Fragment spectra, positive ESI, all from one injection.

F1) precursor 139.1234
56.965 35,
58.066 7 C3H8N+ (C5H7N lost),
59.019 6,
70.066 59 C4H8N+ (C4H7N lost),
72.081 16 C4H10N+ (C4H5N lost),
72.938 6,
74.097 78 C4H12N+ (C4H3N lost),
81.070 7 C6H9+ (C2H6N2 lost),
82.065 7 C5H8N+ (C3H7N lost),
84.081 6 C5H10N+ (C3H5N lost),
91.889 6,
93.070 8 C7H9+ (CH6N2 lost),
95.049 8,
95.086 9 C7H11+ (CH4N2 lost),
96.081 22 C6H10N+ (C2H5N lost),
97.065 10,
97.076 54 C5H9N2+ (C3H6 lost),
98.060 27,
98.097 106 C6H12N+ (C2H3N lost),
100.076 5,
100.112 6 C6H14N+ (C2HN lost),
108.045 6,
111.092 51 C6H11N2+ (C2H4 lost),
111.969 18,
112.039 8,
112.099 6,
113.964 32,
116.972 30,
121.040 18,
121.065 11,
122.060 21,
124.113 15,
125.108 17 C7H13N2+ (CH2 lost),
126.055 11,
129.979 9,
139.123 999 C8H15N2+ precursor
Annotation?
Best ion formula, uncertain: C8H15N2+. This scan alone may not settle the call. RT = 261 s

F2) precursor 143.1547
55.055 23,
56.965 17,
58.066 27,
59.061 13,
62.929 31,
70.065 32,
72.081 424 C4H10N+ (C4H9N lost),
73.084 21,
74.097 15,
79.018 70,
81.070 17,
84.081 14,
84.960 388,
85.076 88 C4H9N2+ (C4H10 lost),
86.097 81 C5H12N+ (C3H7N lost),
88.023 36,
97.008 21,
98.060 61,
98.097 104 C6H12N+ (C2H7N lost),
100.112 906 C6H14N+ (C2H5N lost),
101.116 44,
102.970 77,
103.956 41,
113.108 63 C6H13N2+ (C2H6 lost),
114.115 999,
115.112 13,
115.119 53,
115.123 24,
116.972 27,
120.024 105,
120.981 24,
121.966 305,
122.019 36,
126.128 16,
138.034 19,
143.155 220 C8H19N2+ precursor
Which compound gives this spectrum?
Likely formula C8H18N2 ([M+H]+, ion C8H19N2+). RT = 264 s

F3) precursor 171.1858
55.055 19,
58.066 11,
67.054 13,
72.045 49,
72.081 111 C4H10N+ (C6H13N lost),
83.086 19,
86.097 75 C5H12N+ (C5H11N lost),
88.953 58,
89.071 73,
100.112 999 C6H14N+ (C4H9N lost),
101.116 64,
109.101 21,
111.081 29,
112.076 13,
113.107 188 C6H13N2+ (C4H10 lost),
125.097 13,
126.128 11,
128.144 51 C8H18N+ (C2H5N lost),
130.017 10,
130.967 16,
141.139 23,
142.147 793,
143.144 13,
143.150 62,
148.019 14,
148.977 21,
150.015 20,
171.186 198 C10H23N2+ precursor
Best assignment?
Likely formula C10H22N2 ([M+H]+, ion C10H23N2+). RT = 266 s.
Chance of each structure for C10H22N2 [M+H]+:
- N,N,N',N'-tetraethylethene-1,2-diamine, CCN(C=CN(CC)CC)CC: 17%
- other: 83%

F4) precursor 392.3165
57.070 111 C4H9+,
71.086 165 C5H11+,
81.070 64 C6H9+,
95.086 44 C7H11+,
100.076 37,
107.086 50 C8H11+,
109.101 30,
119.086 33,
121.102 61 C9H13+,
133.102 44 C10H13+,
135.117 81 C10H15+,
145.102 37,
147.117 70 C11H15+,
149.024 999 C8H5O3+,
149.133 46 C11H17+,
150.027 192,
159.117 34,
161.133 88 C12H17+,
167.034 99,
175.149 42 C13H19+,
177.128 38,
201.164 42 C15H21+ (C9H21NO3 lost),
215.180 99 C16H23+ (C8H19NO3 lost),
243.211 39,
309.258 54 C23H33+ (CH9NO3 lost),
310.262 32,
321.258 89 C24H33+ (H9NO3 lost),
327.268 54 C23H35O+ (CH7NO2 lost),
339.269 154 C24H35O+ (2 H2O + NH3 lost),
340.272 34,
355.263 80,
356.268 44,
356.295 330 C24H38NO+ (2 H2O lost),
357.279 68 C24H37O2+ (H2O + NH3 lost),
357.299 108,
373.274 42
What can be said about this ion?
Likely formula C24H41NO3 ([M+H]+, ion C24H42NO3+). Likely class: Steroids and steroid derivatives. RT = 268 s.
Chance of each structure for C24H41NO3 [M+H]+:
- CC(CCC(N)=O)C1CCC2C3CCC4CC(O)CCC4(C)C3CC(O)C12C: 27%
- CC(CCC(N)=O)C1CCC2C3C(O)CC4CC(O)CCC4(C)C3CCC12C: 7%
- other: 66%

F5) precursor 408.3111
95.086 64 C7H11+,
105.070 58 C8H9+,
107.086 95 C8H11+,
109.101 81 C8H13+,
119.086 58 C9H11+,
121.101 84 C9H13+,
133.102 87 C10H13+,
135.117 84 C10H15+,
137.069 65,
145.101 78 C11H13+,
147.117 158 C11H15+,
149.133 81 C11H17+,
159.117 86 C12H15+,
161.133 170 C12H17+,
199.149 67 C15H19+,
201.164 103 C15H21+,
213.164 97 C16H21+ (C8H21NO4 lost),
215.180 226 C16H23+ (C8H19NO4 lost),
216.183 52,
245.154 60,
247.170 67 C16H23O2+ (C8H19NO2 lost),
255.175 77,
259.170 76,
309.258 507 C23H33+ (CH9NO4 lost),
310.261 133,
319.243 122 C24H31+ (H11NO4 lost),
327.268 692 C23H35O+ (CH7NO3 lost),
328.271 174,
337.253 294 C24H33O+ (H9NO3 lost),
338.256 112,
355.263 960 C24H35O2+ (2 H2O + NH3 lost),
356.267 274,
373.274 999 C24H37O3+ (H2O + NH3 lost),
374.277 323,
391.284 366 C24H39O4+ (NH3 lost),
392.288 64
Best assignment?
[M+NH4]+ of C24H38O4; best candidate, uncertain: 12-Ketolithocholic acid, CC(CCC(=O)O)C1CCC2C3CCC4CC(O)CCC4(C)C3CC(=O)C12C. Likely class: Steroids and steroid derivatives. RT = 271 s.
Chance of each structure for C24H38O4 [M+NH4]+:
- 12-Ketolithocholic acid, CC(CCC(=O)O)C1CCC2C3CCC4CC(O)CCC4(C)C3CC(=O)C12C: 57%
- 7beta-Hydroxy-12-oxo-5beta-cholan-24-oic Acid, CC(CCC(=O)O)C1CCC2C3C(O)CC4CCCCC4(C)C3CC(=O)C12C: 7%
- 3a,7k-chenodeoxy-cholic-acid, CC(CCC(=O)O)C1CCC2C3C(=O)CC4CC(O)CCC4(C)C3CCC12C: 6%
- other: 30%

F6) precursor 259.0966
57.070 53 C4H9+,
62.982 50,
76.004 56,
88.039 49,
97.065 61 C6H9O+ (C9H6O3 lost),
161.060 280 C10H9O2+ (C5H6O2 lost),
162.063 71,
165.091 86,
171.080 99 C12H11O+ (C3H4O3 lost),
198.067 53 C13H10O2+•,
199.076 123 C13H11O2+ (C2H4O2 lost),
200.795 51,
203.107 75 C13H15O2+ (C2O2 lost),
216.079 95 C13H12O3+•,
225.111 60,
231.102 269 C14H15O3+ (CO lost),
232.105 120,
255.797 62,
259.097 999 C15H15O4+ precursor
What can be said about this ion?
Tentatively Yangonin, COc1ccc(C=Cc2cc(OC)cc(=O)o2)cc1 or a related isomer (C15H14O4, [M+H]+). RT = 272 s.
Chance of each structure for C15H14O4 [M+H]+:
- Yangonin, COc1ccc(C=Cc2cc(OC)cc(=O)o2)cc1: 34%
- other: 66%

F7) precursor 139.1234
56.965 35,
70.065 51 C4H8N+ (C4H7N lost),
72.081 13 C4H10N+ (C4H5N lost),
72.937 17,
74.097 158 C4H12N+ (C4H3N lost),
81.034 12,
84.081 11 C5H10N+ (C3H5N lost),
91.888 12,
91.891 12,
93.070 8 C7H9+ (CH6N2 lost),
95.085 11 C7H11+ (CH4N2 lost),
96.081 24 C6H10N+ (C2H5N lost),
97.065 10,
97.076 49 C5H9N2+ (C3H6 lost),
98.060 23,
98.097 111 C6H12N+ (C2H3N lost),
99.100 7,
108.044 11,
111.056 7,
111.092 59 C6H11N2+ (C2H4 lost),
111.969 13,
112.039 6,
112.076 6,
112.100 13,
113.964 32,
114.089 8,
116.972 39,
121.040 24,
122.060 17,
123.055 7,
124.112 12,
125.108 19 C7H13N2+ (CH2 lost),
126.055 15,
129.979 8,
131.975 8,
139.123 999 C8H15N2+ precursor
Identity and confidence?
Best ion formula, uncertain: C8H15N2+. This scan alone may not settle the call. RT = 272 s

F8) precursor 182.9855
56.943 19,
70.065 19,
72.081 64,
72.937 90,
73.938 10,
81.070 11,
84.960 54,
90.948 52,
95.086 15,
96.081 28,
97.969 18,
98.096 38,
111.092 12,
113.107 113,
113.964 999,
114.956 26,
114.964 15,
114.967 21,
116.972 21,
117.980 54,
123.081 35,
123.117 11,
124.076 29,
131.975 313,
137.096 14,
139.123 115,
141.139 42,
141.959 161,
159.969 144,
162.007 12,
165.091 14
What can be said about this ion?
Reads as inorganic or metal-containing ion. RT = 273 s

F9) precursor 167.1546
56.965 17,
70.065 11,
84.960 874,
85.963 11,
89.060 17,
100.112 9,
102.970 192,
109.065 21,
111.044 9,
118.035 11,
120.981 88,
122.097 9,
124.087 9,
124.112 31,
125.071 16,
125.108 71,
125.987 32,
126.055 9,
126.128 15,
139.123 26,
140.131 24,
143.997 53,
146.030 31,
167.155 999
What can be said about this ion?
Best ion formula, uncertain: C10H19N2+. This spectrum alone may not be enough to confirm it. Some main peaks are unassigned, so the spectrum may be mixed. RT = 275 s

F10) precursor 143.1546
55.055 32,
56.965 16,
58.066 39,
62.930 45,
70.013 19,
70.066 21,
72.081 488 C4H10N+ (C4H9N lost),
73.084 16,
74.097 17,
79.018 95,
84.045 21,
84.960 345,
85.065 18,
85.076 89 C4H9N2+ (C4H10 lost),
86.097 75 C5H12N+ (C3H7N lost),
88.023 53,
91.890 19,
97.008 21,
98.060 64,
98.097 129 C6H12N+ (C2H7N lost),
100.112 954 C6H14N+ (C2H5N lost),
101.071 19,
101.116 61,
102.970 96,
103.956 72,
113.107 50 C6H13N2+ (C2H6 lost),
114.115 999,
115.119 64,
115.123 29,
116.972 26,
120.024 86,
120.981 18,
121.966 363,
122.019 27,
126.128 30,
143.155 193 C8H19N2+ precursor
What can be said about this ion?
Likely formula C8H18N2 ([M+H]+, ion C8H19N2+). RT = 275 s

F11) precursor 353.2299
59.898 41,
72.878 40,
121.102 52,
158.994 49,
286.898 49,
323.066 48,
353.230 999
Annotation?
Best ion formula, uncertain: C18H34NaO5+. This scan alone may not settle the call. RT = 277 s

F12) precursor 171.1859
55.055 14,
58.066 16,
69.070 15,
72.045 64,
72.081 106 C4H10N+ (C6H13N lost),
83.086 20,
86.097 76 C5H12N+ (C5H11N lost),
88.953 43,
89.071 99,
97.065 13,
98.097 14,
100.112 999 C6H14N+ (C4H9N lost),
101.116 57,
106.963 13,
109.101 28,
111.081 26,
112.076 17,
113.060 10,
113.108 169 C6H13N2+ (C4H10 lost),
125.096 11,
126.128 16,
128.144 51 C8H18N+ (C2H5N lost),
130.009 11,
141.139 35,
142.147 677,
143.150 57,
148.019 18,
148.028 15,
148.977 23,
149.941 10,
150.015 18,
171.186 161 C10H23N2+ precursor
Which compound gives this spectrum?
Likely formula C10H22N2 ([M+H]+, ion C10H23N2+). RT = 277 s.
Chance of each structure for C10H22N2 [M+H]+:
- N,N,N',N'-tetraethylethene-1,2-diamine, CCN(C=CN(CC)CC)CC: 17%
- other: 83%

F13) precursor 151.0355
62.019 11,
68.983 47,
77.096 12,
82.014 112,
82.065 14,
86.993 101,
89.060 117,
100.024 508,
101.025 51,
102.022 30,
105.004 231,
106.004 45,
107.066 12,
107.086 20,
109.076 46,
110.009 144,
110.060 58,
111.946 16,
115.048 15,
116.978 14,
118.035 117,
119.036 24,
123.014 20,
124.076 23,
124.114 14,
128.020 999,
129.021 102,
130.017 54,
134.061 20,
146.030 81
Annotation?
Likely magnesium adduct ion: MgC5H7N2O2+. RT = 279 s

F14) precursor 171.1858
55.055 18,
58.066 11,
60.045 12,
67.055 14,
69.070 10,
72.045 45,
72.081 86 C4H10N+ (C6H13N lost),
83.086 24,
86.097 60 C5H12N+ (C5H11N lost),
88.953 50,
89.071 91,
91.888 12,
95.086 23,
97.065 11,
100.112 999 C6H14N+ (C4H9N lost),
101.116 54,
106.963 11,
107.086 12,
109.101 12,
111.081 24,
113.108 140 C6H13N2+ (C4H10 lost),
114.092 10,
122.020 16,
125.060 14,
125.097 18,
126.111 15,
126.128 21,
128.144 57 C8H18N+ (C2H5N lost),
130.967 20,
141.139 15,
142.147 541,
143.150 33,
148.977 24,
150.014 22,
171.186 125 C10H23N2+ precursor
Annotation?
Likely formula C10H22N2 ([M+H]+, ion C10H23N2+). RT = 288 s.
Chance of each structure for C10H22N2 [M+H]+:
- N,N,N',N'-tetraethylethene-1,2-diamine, CCN(C=CN(CC)CC)CC: 17%
- other: 83%

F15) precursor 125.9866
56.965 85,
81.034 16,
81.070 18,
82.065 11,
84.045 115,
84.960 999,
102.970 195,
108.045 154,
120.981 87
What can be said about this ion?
Likely calcium adduct ion: CaC3H4NO2+. RT = 290 s

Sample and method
Organism: Homo sapiens
Mass spectrometer: Q Exactive
Preparation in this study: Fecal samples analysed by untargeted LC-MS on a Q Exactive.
Material: feces
Clinical group: inflammatory bowel disease
Dataset: IBD Stool Samples Metabolomics
Accession: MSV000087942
